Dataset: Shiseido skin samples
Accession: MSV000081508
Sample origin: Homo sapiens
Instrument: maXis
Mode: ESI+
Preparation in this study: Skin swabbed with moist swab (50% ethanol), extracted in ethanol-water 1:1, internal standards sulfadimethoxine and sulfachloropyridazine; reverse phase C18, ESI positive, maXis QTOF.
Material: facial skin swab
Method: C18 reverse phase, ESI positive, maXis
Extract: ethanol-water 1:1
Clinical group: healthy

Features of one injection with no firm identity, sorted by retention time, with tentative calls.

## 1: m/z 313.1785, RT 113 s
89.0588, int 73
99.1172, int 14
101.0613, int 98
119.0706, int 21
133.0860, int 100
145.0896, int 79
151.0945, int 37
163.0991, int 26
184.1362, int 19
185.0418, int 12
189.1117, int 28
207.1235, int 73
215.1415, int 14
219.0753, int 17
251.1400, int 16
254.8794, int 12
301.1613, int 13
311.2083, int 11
Mass differences fit C5H7NO3 to 184.1362. Small ions: 99.1172 C7H15+, 89.0588 C4H9O2+. Often a marker: 89.0588 (polyethylene glycol unit); isomers are possible.

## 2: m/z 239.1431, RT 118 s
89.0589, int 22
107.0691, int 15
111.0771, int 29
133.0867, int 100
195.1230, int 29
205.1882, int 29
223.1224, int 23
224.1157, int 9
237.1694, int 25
Small ions: 107.0691 C4H11O3+, 89.0589 C4H9O2+. Often a marker: 89.0589 (polyethylene glycol unit); isomers are possible.

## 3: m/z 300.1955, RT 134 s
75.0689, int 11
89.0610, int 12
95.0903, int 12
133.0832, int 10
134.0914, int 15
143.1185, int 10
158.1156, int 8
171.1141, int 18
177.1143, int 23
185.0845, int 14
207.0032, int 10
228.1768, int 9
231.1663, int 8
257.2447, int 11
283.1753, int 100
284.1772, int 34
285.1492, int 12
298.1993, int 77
Best ion formula, uncertain: C19H26NO2+. Much of the strong signal is not assigned to this ion.

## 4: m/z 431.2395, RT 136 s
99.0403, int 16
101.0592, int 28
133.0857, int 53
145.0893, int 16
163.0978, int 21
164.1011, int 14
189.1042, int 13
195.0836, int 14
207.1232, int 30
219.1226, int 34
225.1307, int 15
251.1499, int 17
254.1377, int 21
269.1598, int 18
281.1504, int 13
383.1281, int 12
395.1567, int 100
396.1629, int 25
Not annotated.

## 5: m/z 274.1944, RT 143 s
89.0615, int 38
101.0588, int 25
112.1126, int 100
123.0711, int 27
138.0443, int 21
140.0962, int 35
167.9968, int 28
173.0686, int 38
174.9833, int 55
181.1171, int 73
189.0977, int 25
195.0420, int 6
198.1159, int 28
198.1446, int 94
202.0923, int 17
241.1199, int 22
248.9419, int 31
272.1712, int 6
Small ions: 112.1126 C7H14N+.

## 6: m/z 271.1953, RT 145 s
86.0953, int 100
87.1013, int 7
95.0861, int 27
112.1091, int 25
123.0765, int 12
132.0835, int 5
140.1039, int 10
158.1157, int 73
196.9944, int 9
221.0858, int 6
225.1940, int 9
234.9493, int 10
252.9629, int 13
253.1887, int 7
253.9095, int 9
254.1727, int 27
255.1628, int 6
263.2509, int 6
Small ions: 95.0861 C7H11+, 86.0953 C5H12N+. Often a marker: 86.0953 (leucine or isoleucine immonium); isomers are possible.

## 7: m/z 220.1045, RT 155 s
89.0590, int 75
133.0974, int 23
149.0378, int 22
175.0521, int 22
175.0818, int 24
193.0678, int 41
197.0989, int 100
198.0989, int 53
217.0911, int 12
Mass differences fit CH3NO to 175.0818. Small ions: 89.0590 C4H9O2+. Often a marker: 89.0590 (polyethylene glycol unit); isomers are possible.

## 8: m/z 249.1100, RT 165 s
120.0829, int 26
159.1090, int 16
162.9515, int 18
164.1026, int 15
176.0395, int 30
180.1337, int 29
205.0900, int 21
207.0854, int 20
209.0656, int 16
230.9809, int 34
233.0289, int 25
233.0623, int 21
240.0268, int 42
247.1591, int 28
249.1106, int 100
Best ion formula, uncertain: C14H17O4+. This scan alone may not settle the call. Much of the strong signal is not assigned to this ion.

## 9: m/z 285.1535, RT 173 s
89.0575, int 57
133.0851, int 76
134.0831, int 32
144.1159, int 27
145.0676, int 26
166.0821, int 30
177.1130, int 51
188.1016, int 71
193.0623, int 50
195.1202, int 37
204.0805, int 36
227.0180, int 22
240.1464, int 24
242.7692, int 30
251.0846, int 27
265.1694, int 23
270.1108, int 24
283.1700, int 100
No annotation.

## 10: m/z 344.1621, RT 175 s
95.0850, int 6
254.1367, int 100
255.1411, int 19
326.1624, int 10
Candidate ion formulas, none certain: C18H22N3O4+, score 0.15.

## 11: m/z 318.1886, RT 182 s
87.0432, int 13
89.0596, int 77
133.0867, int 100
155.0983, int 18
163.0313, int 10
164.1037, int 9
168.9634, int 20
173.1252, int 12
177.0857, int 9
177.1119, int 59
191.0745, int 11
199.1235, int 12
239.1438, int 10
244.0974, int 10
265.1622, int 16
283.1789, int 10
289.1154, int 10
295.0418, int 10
Small ions: 89.0596 C4H9O2+, 87.0432 C4H7O2+. Often a marker: 89.0596 (polyethylene glycol unit); isomers are possible.

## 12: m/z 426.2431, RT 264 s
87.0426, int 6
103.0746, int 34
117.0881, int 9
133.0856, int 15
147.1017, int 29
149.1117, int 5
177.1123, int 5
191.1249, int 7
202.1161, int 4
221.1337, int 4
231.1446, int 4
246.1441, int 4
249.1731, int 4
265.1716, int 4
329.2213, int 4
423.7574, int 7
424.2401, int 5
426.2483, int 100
Candidate ion formulas, none certain: C21H36N3O4S+, score 0.09. Small ions: 87.0426 C4H7O2+.

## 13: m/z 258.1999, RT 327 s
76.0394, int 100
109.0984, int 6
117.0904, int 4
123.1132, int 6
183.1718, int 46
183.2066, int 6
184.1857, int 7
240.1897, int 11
Mass differences fit H2O to 240.1897.

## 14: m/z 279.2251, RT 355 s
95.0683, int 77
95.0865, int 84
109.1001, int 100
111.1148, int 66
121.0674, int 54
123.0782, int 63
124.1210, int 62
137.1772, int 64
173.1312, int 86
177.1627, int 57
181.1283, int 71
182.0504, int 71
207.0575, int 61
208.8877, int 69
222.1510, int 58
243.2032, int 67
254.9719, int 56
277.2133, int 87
Mass differences fit 2 H2O to 243.2032.

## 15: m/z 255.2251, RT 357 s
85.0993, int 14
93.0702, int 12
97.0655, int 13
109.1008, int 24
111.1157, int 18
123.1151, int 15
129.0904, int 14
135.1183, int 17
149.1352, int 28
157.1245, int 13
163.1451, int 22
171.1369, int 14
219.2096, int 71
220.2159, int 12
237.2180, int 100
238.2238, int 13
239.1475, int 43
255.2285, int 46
No confident match or formula.

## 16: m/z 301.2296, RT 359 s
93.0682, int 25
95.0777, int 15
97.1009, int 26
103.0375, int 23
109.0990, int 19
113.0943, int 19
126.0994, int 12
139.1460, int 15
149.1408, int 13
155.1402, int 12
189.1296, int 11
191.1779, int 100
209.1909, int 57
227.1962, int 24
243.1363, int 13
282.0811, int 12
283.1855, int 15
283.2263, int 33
Small ions: 97.1009 C7H13+.

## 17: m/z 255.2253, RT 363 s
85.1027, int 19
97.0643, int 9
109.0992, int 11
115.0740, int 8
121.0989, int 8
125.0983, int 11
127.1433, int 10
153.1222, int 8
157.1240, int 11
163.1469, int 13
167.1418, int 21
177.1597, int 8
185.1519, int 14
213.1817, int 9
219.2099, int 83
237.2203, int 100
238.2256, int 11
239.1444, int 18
Unassigned.

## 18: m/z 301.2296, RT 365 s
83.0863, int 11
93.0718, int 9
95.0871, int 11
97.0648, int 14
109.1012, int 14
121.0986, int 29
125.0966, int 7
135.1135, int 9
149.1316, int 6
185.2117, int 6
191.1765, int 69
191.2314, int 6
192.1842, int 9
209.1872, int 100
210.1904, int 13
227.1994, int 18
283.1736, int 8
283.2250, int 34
Small ions: 95.0871 C7H11+, 93.0718 C7H9+, 83.0863 C6H11+.

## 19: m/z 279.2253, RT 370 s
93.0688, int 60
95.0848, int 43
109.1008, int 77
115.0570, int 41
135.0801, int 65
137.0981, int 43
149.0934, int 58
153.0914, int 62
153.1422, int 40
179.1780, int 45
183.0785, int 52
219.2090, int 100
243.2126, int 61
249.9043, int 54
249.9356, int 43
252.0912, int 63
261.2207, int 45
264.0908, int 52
Unknown.

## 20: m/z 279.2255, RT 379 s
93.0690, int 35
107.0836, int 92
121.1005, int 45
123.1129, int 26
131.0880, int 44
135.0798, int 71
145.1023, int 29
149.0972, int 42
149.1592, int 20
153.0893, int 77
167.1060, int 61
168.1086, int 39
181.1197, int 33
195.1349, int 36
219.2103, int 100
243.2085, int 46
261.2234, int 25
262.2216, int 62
Unknown.

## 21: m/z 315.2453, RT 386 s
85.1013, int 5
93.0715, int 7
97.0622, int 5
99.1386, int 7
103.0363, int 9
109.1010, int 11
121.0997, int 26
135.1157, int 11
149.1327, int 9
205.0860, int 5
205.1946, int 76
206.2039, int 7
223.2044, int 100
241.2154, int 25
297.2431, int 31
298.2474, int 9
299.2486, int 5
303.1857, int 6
Small ions: 93.0715 C7H9+, 85.1013 C6H13+.

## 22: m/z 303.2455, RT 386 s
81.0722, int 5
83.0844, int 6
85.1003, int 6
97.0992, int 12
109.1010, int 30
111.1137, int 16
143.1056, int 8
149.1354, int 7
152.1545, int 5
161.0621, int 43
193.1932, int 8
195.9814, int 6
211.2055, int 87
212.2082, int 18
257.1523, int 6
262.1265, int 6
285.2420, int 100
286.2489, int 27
Small ions: 85.1003 C6H13+, 83.0844 C6H11+.

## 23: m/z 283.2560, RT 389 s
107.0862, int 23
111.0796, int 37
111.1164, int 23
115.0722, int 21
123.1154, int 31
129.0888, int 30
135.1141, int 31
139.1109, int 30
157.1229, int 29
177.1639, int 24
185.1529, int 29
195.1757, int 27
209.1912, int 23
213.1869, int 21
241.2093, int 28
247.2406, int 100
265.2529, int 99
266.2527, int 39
Mass differences fit C3H6 to 241.2093.

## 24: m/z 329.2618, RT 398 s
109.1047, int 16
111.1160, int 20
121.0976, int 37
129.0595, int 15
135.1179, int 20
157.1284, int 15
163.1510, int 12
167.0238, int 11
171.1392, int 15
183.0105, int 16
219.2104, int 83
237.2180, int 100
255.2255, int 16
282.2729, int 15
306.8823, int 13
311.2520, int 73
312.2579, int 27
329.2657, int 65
Mass differences fit H2O to 311.2520. Small ions: 135.1179 C10H15+, 111.1160 C8H15+.

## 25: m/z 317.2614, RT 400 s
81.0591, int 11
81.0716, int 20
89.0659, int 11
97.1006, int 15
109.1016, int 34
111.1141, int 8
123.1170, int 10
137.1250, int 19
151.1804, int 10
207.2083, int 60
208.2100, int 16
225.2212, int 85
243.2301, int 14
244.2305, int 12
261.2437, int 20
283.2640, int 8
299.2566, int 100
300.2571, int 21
Small ions: 97.1006 C7H13+, 81.0716 C6H9+.
